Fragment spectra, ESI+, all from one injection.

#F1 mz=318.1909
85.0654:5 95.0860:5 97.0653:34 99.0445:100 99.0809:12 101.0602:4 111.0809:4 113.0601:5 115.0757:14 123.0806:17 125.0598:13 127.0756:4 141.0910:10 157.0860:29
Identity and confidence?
Likely formula C15H24O6 ([M+NH4]+, ion C15H28NO6+). Elutes at 7.5 min.
Peak assignments: 157.0860 C8H13O3+ (loss of C7H15NO3); 141.0910 C8H13O2+ (loss of C7H15NO4); 125.0598 C7H9O2+ (loss of C8H19NO4); 115.0757 C6H11O2+; 113.0601 C6H9O2+; 101.0602 C5H9O2+; 99.0809 C6H11O+; 99.0445 C5H7O2+; 97.0653 C6H9O+; 95.0860 C7H11+; 85.0654 C5H9O+

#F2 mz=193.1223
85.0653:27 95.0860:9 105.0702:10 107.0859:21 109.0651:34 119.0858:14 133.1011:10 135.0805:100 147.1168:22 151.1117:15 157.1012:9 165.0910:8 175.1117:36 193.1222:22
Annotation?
Likely formula C12H16O2 ([M+H]+, ion C12H17O2+). Elutes at 5.3 min.
Peak assignments: 193.1222 precursor; 175.1117 C12H15O+ (loss of H2O); 165.0910 C10H13O2+ (loss of C2H4); 157.1012 C12H13+ (loss of 2 H2O); 151.1117 C10H15O+ (loss of C2H2O); 147.1168 C11H15+ (loss of CH2O2); 135.0805 C9H11O+ (loss of C3H6O); 133.1011 C10H13+ (loss of C2H4O2); 119.0858 C9H11+ (loss of C3H6O2); 109.0651 C7H9O+ (loss of C5H8O); 107.0859 C8H11+ (loss of C4H6O2); 105.0702 C8H9+ (loss of C4H8O2); 95.0860 C7H11+ (loss of C5H6O2); 85.0653 C5H9O+ (loss of C7H8O)

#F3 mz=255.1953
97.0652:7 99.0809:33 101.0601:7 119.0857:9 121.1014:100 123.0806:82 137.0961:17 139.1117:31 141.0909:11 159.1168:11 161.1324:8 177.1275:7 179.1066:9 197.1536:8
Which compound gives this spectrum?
Likely formula C15H26O3 ([M+H]+, ion C15H27O3+). Elutes at 7.3 min.
Peak assignments: 197.1536 C12H21O2+ (loss of C3H6O); 177.1275 C12H17O+ (loss of C3H10O2); 161.1324 C12H17+ (loss of C3H10O3); 159.1168 C12H15+ (loss of C3H12O3); 141.0909 C8H13O2+ (loss of C7H14O); 139.1117 C9H15O+ (loss of C6H12O2); 119.0857 C9H11+ (loss of C6H16O3); 101.0601 C5H9O2+ (loss of C10H18O); 99.0809 C6H11O+ (loss of C9H16O2); 97.0652 C6H9O+ (loss of C9H18O2)

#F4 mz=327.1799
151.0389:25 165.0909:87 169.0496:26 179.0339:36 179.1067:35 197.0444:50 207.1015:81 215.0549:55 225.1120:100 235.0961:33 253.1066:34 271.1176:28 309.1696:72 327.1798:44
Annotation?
Likely formula C17H26O6 ([M+H]+, ion C17H27O6+). Elutes at 7.6 min.
Peak assignments: 327.1798 precursor; 309.1696 C17H25O5+ (loss of H2O); 271.1176 C13H19O6+ (loss of C4H8); 225.1120 C12H17O4+ (loss of C5H10O2); 215.0549 C9H11O6+ (loss of C8H16); 207.1015 C12H15O3+ (loss of C5H12O3); 197.0444 C9H9O5+ (loss of C8H18O); 179.1067 C11H15O2+ (loss of C6H12O4); 179.0339 C9H7O4+ (loss of C8H20O2); 169.0496 C8H9O4+ (loss of C9H18O2); 165.0909 C10H13O2+ (loss of C7H14O4); 151.0389 C8H7O3+ (loss of C9H20O3)

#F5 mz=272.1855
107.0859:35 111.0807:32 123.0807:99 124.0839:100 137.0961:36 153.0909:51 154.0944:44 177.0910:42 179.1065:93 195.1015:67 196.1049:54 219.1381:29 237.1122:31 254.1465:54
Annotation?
Likely formula C14H22O4 ([M+NH4]+, ion C14H26NO4+). Elutes at 5.9 min.
Peak assignments: 219.1381 C14H19O2+ (loss of 2 H2O + NH3); 195.1015 C11H15O3+ (loss of C3H11NO); 179.1065 C11H15O2+ (loss of C3H11NO2); 177.0910 C11H13O2+ (loss of C3H13NO2); 153.0909 C9H13O2+ (loss of C5H13NO2); 111.0807 C7H11O+ (loss of C7H15NO3); 107.0859 C8H11+ (loss of C6H15NO4)

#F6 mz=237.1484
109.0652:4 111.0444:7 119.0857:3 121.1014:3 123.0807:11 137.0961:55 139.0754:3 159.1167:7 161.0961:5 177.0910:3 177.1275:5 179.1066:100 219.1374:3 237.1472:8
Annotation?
Likely formula C14H20O3 ([M+H]+, ion C14H21O3+). Elutes at 5.2 min.
Peak assignments: 237.1472 precursor; 179.1066 C11H15O2+ (loss of C3H6O); 177.1275 C12H17O+ (loss of C2H4O2); 161.0961 C11H13O+ (loss of C3H8O2); 159.1167 C12H15+ (loss of C2H6O3); 111.0444 C6H7O2+ (loss of C8H14O); 109.0652 C7H9O+ (loss of C7H12O2)
Candidates for C14H20O3 [M+H]+, with the chance of each: CC(=O)C=C(C)C12OOC(C=C1C)CC2(C)C (0.39); CC(=O)C=C(C)C12OC1(C)C1OC1CC2(C)C (0.07); CC(=O)C=CC12OC1(C)C1(CCC2(C)C)CO1 (0.05); not listed (0.49)

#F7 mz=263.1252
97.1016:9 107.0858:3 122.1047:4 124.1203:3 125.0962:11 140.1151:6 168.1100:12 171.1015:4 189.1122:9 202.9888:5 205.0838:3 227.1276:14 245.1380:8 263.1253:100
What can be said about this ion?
Best ion formula, uncertain: C13H20NaO4+. Elutes at 4.9 min.
Peak assignments: 263.1253 precursor; 227.1276 C12H19O4+ (loss of CHNa); 205.0838 C10H14NaO3+ (loss of C3H6O); 189.1122 C9H17O4+ (loss of C4H3Na); 171.1015 C9H15O3+ (loss of C4H5NaO); 125.0962 C8H13O+ (loss of C5H7NaO3); 107.0858 C8H11+ (loss of C5H9NaO4); 97.1016 C7H13+ (loss of C6H7NaO4)

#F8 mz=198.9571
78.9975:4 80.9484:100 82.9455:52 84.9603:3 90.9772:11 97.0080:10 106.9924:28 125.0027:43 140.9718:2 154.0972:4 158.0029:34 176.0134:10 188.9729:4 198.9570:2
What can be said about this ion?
Reads as inorganic or metal-containing ion. This scan alone may not settle the call. Elutes at 0.7 min.

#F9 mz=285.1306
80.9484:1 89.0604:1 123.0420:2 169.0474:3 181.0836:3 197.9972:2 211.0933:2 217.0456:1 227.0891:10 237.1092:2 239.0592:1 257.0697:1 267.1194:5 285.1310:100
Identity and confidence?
Likely formula C12H22O6 ([M+Na]+, ion C12H22NaO6+). Elutes at 3.0 min.
Peak assignments: 285.1310 precursor; 227.0891 C9H16NaO5+ (loss of C3H6O); 181.0836 C8H14NaO3+ (loss of C4H8O3); 169.0474 C6H10NaO4+ (loss of C6H12O2); 123.0420 C5H8NaO2+ (loss of C7H14O4); 89.0604 C4H9O2+ (loss of C8H13NaO4)
Candidates for C12H22O6 [M+Na]+, with the chance of each: 1,2:5,6-Di-O-isopropylidene-glucitol, CC1(C)OCC(C(O)C(O)C2COC(C)(C)O2)O1 (0.08); CC1(C)OCC(C(O)C2OC(C)(C)OC2CO)O1 (0.05); CC1(C)OC(CO)C(C2OC(C)(C)OC2CO)O1 (0.04); not listed (0.83)

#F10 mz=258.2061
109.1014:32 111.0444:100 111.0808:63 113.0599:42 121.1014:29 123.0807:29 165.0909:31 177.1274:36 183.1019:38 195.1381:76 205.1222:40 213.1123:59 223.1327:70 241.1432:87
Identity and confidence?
Best ion formula, uncertain: C14H28NO3+. This spectrum alone may not be enough to confirm it. Elutes at 6.8 min.
Peak assignments: 195.1381 C12H19O2+ (loss of C2H9NO); 177.1274 C12H17O+ (loss of C2H11NO2); 113.0599 C6H9O2+ (loss of C8H19NO); 111.0808 C7H11O+ (loss of C7H17NO2); 111.0444 C6H7O2+ (loss of C8H21NO); 109.1014 C8H13+ (loss of C6H15NO3)

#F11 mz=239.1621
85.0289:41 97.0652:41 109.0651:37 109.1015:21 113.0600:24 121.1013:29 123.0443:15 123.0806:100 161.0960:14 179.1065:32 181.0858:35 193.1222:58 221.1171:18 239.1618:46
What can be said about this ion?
No confident formula. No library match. Elutes at 5.6 min.

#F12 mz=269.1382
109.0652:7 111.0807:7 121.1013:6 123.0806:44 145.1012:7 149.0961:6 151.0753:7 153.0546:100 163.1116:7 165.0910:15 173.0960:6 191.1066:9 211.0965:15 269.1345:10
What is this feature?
Likely formula C14H20O5 ([M+H]+, ion C14H21O5+). Elutes at 6.2 min.
Peak assignments: 211.0965 C11H15O4+ (loss of C3H6O); 191.1066 C12H15O2+ (loss of C2H6O3); 173.0960 C12H13O+ (loss of C2H8O4); 165.0910 C10H13O2+ (loss of C4H8O3); 163.1116 C11H15O+ (loss of C3H6O4); 153.0546 C8H9O3+ (loss of C6H12O2); 151.0753 C9H11O2+ (loss of C5H10O3); 149.0961 C10H13O+ (loss of C4H8O4); 145.1012 C11H13+ (loss of C3H8O5); 111.0807 C7H11O+ (loss of C7H10O4); 109.0652 C7H9O+ (loss of C7H12O4)

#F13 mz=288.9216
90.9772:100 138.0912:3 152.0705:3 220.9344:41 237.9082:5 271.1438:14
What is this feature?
Reads as inorganic or metal-containing ion. This scan alone may not settle the call. Elutes at 1.5 min.

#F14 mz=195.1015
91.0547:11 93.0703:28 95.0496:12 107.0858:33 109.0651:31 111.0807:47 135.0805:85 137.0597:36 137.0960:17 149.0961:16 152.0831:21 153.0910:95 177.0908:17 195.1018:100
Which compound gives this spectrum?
Likely formula C11H14O3 ([M+H]+, ion C11H15O3+). Elutes at 4.7 min.
Peak assignments: 195.1018 precursor; 177.0908 C11H13O2+ (loss of H2O); 153.0910 C9H13O2+ (loss of C2H2O); 152.0831 C9H12O2+•; 149.0961 C10H13O+ (loss of CH2O2); 137.0597 C8H9O2+ (loss of C3H6O); 135.0805 C9H11O+ (loss of C2H4O2); 111.0807 C7H11O+ (loss of C4H4O2); 109.0651 C7H9O+ (loss of C4H6O2); 107.0858 C8H11+ (loss of C3H4O3); 95.0496 C6H7O+ (loss of C5H8O2); 93.0703 C7H9+ (loss of C4H6O3); 91.0547 C7H7+ (loss of C4H8O3)

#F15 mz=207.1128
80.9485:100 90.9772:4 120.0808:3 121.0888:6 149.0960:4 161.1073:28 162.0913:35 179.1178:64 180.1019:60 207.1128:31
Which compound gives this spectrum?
Ion formula C11H15N2O2+; adduct and structure open. Elutes at 0.8 min.
Peak assignments: 207.1128 precursor; 180.1019 C10H14NO2+ (loss of HCN); 179.1178 C10H15N2O+ (loss of CO); 162.0913 C10H12NO+ (loss of CH3NO); 161.1073 C10H13N2+ (loss of CH2O2)

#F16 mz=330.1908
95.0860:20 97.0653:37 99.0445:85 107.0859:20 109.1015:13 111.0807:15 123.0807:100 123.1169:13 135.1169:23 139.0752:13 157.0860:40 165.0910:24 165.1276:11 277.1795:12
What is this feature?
Likely formula C16H24O6 ([M+NH4]+, ion C16H28NO6+). Elutes at 7.6 min.
Peak assignments: 165.1276 C11H17O+ (loss of C5H11NO5); 165.0910 C10H13O2+ (loss of C6H15NO4); 157.0860 C8H13O3+ (loss of C8H15NO3); 139.0752 C8H11O2+ (loss of C8H17NO4); 135.1169 C10H15+ (loss of C6H13NO6); 123.1169 C9H15+; 111.0807 C7H11O+; 109.1015 C8H13+; 107.0859 C8H11+; 99.0445 C5H7O2+; 97.0653 C6H9O+; 95.0860 C7H11+

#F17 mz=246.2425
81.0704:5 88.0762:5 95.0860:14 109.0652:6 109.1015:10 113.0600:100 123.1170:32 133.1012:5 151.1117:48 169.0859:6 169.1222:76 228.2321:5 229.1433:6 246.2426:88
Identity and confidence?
Best ion formula, uncertain: C14H32NO2+. Elutes at 7.4 min.

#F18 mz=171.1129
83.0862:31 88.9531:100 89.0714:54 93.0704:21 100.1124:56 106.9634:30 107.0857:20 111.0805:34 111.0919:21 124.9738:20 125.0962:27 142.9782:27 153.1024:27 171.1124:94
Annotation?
Likely formula C8H14N2O2 ([M+H]+, ion C8H15N2O2+). Elutes at 0.5 min.
Peak assignments: 171.1124 precursor; 153.1024 C8H13N2O+ (loss of H2O); 111.0919 C6H11N2+ (loss of C2H4O2); 111.0805 C7H11O+ (loss of CH4N2O); 100.1124 C6H14N+ (loss of C2HNO2); 93.0704 C7H9+ (loss of CH6N2O2); 89.0714 C3H9N2O+ (loss of C5H6O); 83.0862 C6H11+ (loss of C2H4N2O2)

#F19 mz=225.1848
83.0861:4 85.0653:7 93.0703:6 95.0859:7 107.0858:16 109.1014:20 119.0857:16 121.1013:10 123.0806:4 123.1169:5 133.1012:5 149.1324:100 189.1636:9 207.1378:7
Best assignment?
Likely formula C14H24O2 ([M+H]+, ion C14H25O2+). Elutes at 7.2 min.
Peak assignments: 189.1636 C14H21+ (loss of 2 H2O); 149.1324 C11H17+ (loss of C3H8O2); 123.1169 C9H15+ (loss of C5H10O2); 119.0857 C9H11+ (loss of C5H14O2); 109.1014 C8H13+ (loss of C6H12O2); 107.0858 C8H11+ (loss of C6H14O2); 95.0859 C7H11+ (loss of C7H14O2); 93.0703 C7H9+ (loss of C7H16O2); 85.0653 C5H9O+ (loss of C9H16O)

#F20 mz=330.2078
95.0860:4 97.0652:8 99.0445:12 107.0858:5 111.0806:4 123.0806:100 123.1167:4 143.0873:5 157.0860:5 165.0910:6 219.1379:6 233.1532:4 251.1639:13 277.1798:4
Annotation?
Small ions: 107.0858 C8H11+, 99.0445 C5H7O2+, 97.0652 C6H9O+. No confident formula. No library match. Elutes at 7.6 min.

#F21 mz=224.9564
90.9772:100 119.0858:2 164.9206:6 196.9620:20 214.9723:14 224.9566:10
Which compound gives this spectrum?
Reads as inorganic or metal-containing ion. Elutes at 0.6 min.

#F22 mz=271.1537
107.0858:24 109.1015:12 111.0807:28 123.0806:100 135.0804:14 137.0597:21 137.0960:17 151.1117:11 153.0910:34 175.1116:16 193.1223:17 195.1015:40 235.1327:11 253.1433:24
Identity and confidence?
Likely formula C14H22O5 ([M+H]+, ion C14H23O5+). Elutes at 6.0 min.
Peak assignments: 253.1433 C14H21O4+ (loss of H2O); 235.1327 C14H19O3+ (loss of 2 H2O); 195.1015 C11H15O3+ (loss of C3H8O2); 193.1223 C12H17O2+ (loss of C2H6O3); 175.1116 C12H15O+ (loss of C2H8O4); 153.0910 C9H13O2+ (loss of C5H10O3); 151.1117 C10H15O+ (loss of C4H8O4); 137.0597 C8H9O2+ (loss of C6H14O3); 135.0804 C9H11O+ (loss of C5H12O4); 111.0807 C7H11O+ (loss of C7H12O4); 109.1015 C8H13+ (loss of C6H10O5); 107.0858 C8H11+ (loss of C6H12O5)

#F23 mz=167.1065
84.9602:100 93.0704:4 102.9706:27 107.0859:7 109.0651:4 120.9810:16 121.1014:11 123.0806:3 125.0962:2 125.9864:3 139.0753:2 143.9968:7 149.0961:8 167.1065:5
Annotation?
Likely formula C10H14O2 ([M+H]+, ion C10H15O2+). Much of the strong signal is not assigned to this ion. Elutes at 3.1 min.

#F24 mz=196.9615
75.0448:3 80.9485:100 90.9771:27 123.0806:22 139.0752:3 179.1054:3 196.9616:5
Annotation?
Reads as inorganic or metal-containing ion. This scan alone may not settle the call. Elutes at 0.7 min.

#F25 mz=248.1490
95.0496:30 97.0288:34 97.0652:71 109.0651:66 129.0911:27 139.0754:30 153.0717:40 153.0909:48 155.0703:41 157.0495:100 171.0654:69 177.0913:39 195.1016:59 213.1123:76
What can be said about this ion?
Likely formula C11H18O5 ([M+NH4]+, ion C11H22NO5+). Elutes at 3.3 min.
Peak assignments: 213.1123 C11H17O4+ (loss of H2O + NH3); 195.1016 C11H15O3+ (loss of 2 H2O + NH3); 177.0913 C11H13O2+ (loss of H9NO3); 171.0654 C8H11O4+ (loss of C3H11NO); 155.0703 C8H11O3+ (loss of C3H11NO2); 153.0909 C9H13O2+ (loss of C2H9NO3); 139.0754 C8H11O2+ (loss of C3H11NO3); 129.0911 C7H13O2+ (loss of C4H9NO3); 109.0651 C7H9O+ (loss of C4H13NO4); 97.0652 C6H9O+ (loss of C5H13NO4); 97.0288 C5H5O2+ (loss of C6H17NO3); 95.0496 C6H7O+ (loss of C5H15NO4)

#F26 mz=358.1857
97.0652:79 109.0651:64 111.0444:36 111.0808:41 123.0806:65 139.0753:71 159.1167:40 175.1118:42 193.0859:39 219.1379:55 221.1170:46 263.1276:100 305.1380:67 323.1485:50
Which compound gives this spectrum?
Likely formula C17H24O7 ([M+NH4]+, ion C17H28NO7+). Elutes at 7.6 min.
Peak assignments: 221.1170 C13H17O3+ (loss of C4H11NO4); 219.1379 C14H19O2+ (loss of C3H9NO5); 193.0859 C11H13O3+ (loss of C6H15NO4); 175.1118 C12H15O+ (loss of C5H13NO6); 159.1167 C12H15+ (loss of C5H13NO7); 139.0753 C8H11O2+; 111.0808 C7H11O+; 111.0444 C6H7O2+; 109.0651 C7H9O+; 97.0652 C6H9O+

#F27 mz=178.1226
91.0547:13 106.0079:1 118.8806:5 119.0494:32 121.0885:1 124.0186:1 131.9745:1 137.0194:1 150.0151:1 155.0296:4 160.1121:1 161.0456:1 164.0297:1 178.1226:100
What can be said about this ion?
Ion formula C11H16NO+; adduct and structure open. This scan alone may not settle the call. Elutes at 0.8 min.
Peak assignments: 178.1226 precursor; 119.0494 C8H7O+ (loss of C3H9N); 91.0547 C7H7+ (loss of C4H9NO)
Candidates for C11H16NO [M]+, with the chance of each: trimethyl(phenacyl)azanium, C[N+](C)(C)CC(=O)c1ccccc1 (0.13); (2-formylphenyl)methyl-trimethylazanium, C[N+](C)(C)Cc1ccccc1C=O (0.05); not listed (0.82)

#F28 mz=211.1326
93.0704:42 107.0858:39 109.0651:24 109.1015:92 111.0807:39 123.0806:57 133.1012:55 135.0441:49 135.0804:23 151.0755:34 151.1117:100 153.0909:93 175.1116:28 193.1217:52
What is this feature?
Likely formula C12H18O3 ([M+H]+, ion C12H19O3+). Elutes at 2.7 min.
Peak assignments: 175.1116 C12H15O+ (loss of 2 H2O); 153.0909 C9H13O2+ (loss of C3H6O); 151.1117 C10H15O+ (loss of C2H4O2); 151.0755 C9H11O2+ (loss of C3H8O); 135.0804 C9H11O+ (loss of C3H8O2); 133.1012 C10H13+ (loss of C2H6O3); 111.0807 C7H11O+ (loss of C5H8O2); 109.1015 C8H13+ (loss of C4H6O3); 109.0651 C7H9O+ (loss of C5H10O2); 107.0858 C8H11+ (loss of C4H8O3); 93.0704 C7H9+ (loss of C5H10O3)

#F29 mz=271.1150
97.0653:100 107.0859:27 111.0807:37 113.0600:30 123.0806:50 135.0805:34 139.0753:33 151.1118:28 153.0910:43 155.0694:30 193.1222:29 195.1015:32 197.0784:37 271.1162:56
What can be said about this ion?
Best ion formula, uncertain: C11H20NaO6+. This spectrum alone may not be enough to confirm it. Elutes at 4.6 min.
Peak assignments: 271.1162 precursor; 197.0784 C8H14NaO4+ (loss of C3H6O2); 195.1015 C11H15O3+ (loss of H5NaO3); 153.0910 C9H13O2+ (loss of C2H7NaO4); 151.1118 C10H15O+ (loss of CH5NaO5); 139.0753 C8H11O2+ (loss of C3H9NaO4); 135.0805 C9H11O+ (loss of C2H9NaO5); 113.0600 C6H9O2+ (loss of C5H11NaO4); 111.0807 C7H11O+ (loss of C4H9NaO5); 107.0859 C8H11+ (loss of C3H9NaO6); 97.0653 C6H9O+ (loss of C5H11NaO5)

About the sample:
Acquired on: Q Exactive
Method: positive mode
Run type: blank
Study: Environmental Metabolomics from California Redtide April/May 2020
